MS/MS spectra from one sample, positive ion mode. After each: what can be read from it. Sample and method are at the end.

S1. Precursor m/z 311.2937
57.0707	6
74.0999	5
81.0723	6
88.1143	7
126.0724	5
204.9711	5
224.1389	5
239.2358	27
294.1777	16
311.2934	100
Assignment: The ion is C20H39O2+. tR 235 s.

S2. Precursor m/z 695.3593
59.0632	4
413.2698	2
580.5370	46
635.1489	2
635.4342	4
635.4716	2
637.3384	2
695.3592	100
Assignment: Tentative composition C35H57N2O8P2+. Another ion of the same compound would help confirm this. tR 205 s.

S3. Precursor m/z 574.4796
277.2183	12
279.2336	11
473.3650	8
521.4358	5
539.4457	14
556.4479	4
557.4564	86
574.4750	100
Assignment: Neutral losses: NH3 to 557.4564, H2O + NH3 to 539.4457. Tentative formulas, best first: C36H64NO4+ (83% of fragment height). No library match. tR 210 s.

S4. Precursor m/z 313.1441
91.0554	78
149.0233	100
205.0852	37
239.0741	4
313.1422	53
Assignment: [M+H]+ of C19H20O4; probably Benzyl butyl phthalate, CCCCOC(=O)c1ccccc1C(=O)OCc1ccccc1 or a near isomer. Class: Benzene and substituted derivatives. Estimated probability 0.81. tR 235 s.
Candidates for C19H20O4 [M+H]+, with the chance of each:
- Benzyl butyl phthalate, CCCCOC(=O)c1ccccc1C(=O)OCc1ccccc1: 0.45
- none of these: 0.55
Fragment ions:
- 91.0554 = C7H7+
- 149.0233 = C8H5O3+
- 205.0852 = C12H13O3+
- 313.1422 = precursor

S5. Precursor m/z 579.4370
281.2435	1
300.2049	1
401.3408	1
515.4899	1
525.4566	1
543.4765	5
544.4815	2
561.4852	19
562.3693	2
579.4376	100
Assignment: The ion is C36H60NaO4+. Another ion of the same compound would help confirm this. tR 213 s.

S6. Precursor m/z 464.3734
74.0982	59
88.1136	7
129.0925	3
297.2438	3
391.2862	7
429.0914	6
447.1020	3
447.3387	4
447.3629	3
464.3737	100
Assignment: Tentative composition C28H50NO4+. A better scan would help confirm this. tR 204 s.

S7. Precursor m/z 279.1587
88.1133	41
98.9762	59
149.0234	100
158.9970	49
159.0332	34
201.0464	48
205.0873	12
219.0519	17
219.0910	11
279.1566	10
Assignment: Tentative composition C16H23O4+. Possibly formed in the source. Some main peaks are unassigned, so the spectrum may be mixed. tR 211 s.

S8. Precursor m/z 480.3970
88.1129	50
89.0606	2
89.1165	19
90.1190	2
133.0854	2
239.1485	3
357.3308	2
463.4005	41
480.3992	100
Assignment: Tentative composition C29H52NO4+. What was isolated is the M+2 isotope of that ion. tR 213 s.

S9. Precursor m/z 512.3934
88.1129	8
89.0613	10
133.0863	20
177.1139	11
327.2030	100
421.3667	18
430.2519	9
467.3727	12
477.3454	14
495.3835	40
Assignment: The ion is C29H54NO6+. A better scan would help confirm this. Estimated probability 0.90. tR 231 s.
Fragment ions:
- 327.2030 = C17H29NO5+•
- 421.3667 = C27H49O3+ (loss of C2H5NO3)
- 467.3727 = C28H51O5+ (loss of CH3NO)

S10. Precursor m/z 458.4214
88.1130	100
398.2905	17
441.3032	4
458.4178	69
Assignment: By mass alone: 88.1130 C5H14N+. Tentative formulas, best first: C27H56NO4+ (42% of fragment height). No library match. tR 202 s.

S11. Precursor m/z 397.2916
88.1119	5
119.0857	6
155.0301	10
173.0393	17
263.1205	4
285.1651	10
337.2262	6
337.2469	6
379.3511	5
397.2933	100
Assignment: By mass alone: 119.0857 C9H11+, 88.1119 C5H14N+. No confident formula. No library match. tR 207 s.

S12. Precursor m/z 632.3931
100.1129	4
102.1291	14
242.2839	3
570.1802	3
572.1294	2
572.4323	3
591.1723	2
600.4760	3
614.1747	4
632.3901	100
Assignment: By mass alone: 102.1291 C6H16N+, 100.1129 C6H14N+. No confident formula. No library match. tR 211 s.

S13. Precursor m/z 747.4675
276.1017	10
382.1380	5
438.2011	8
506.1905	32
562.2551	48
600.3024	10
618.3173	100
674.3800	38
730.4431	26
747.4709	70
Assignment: Neutral losses: NH3 to 730.4431. Tentative formulas, best first: C43H63N4O7+ (88% of fragment height). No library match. tR 208 s.

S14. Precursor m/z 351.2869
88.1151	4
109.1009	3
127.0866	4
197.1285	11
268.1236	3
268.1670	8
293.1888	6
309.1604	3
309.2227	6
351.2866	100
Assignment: By mass alone: 109.1009 C8H13+. No confident formula. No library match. tR 235 s.

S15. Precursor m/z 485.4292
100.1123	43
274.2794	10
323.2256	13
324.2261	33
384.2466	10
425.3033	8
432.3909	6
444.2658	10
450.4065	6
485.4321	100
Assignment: By mass alone: 100.1123 C6H14N+. No confident formula. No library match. tR 197 s.

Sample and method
Source: Homo sapiens
Material: plasma
Clinical group: healthy control
Treatment: rest
Method: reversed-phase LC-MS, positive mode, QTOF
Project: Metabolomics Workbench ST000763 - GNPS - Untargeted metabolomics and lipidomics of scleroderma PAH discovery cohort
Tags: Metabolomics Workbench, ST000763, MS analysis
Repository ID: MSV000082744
